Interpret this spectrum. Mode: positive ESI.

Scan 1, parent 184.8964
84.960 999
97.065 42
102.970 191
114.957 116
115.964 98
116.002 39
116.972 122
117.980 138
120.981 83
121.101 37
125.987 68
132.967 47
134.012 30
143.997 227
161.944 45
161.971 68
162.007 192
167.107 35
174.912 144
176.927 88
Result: Reads as inorganic or metal-containing ion. Confidence 0.80.

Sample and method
Instrument: Q Exactive
Preparation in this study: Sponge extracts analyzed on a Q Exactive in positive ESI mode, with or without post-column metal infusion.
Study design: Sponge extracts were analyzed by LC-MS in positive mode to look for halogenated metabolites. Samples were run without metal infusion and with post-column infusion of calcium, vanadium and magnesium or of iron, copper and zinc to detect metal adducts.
Material: sponge extract
Method: positive mode, V/Ca/Mg infusion
Project: 06102022 QE pos-mode
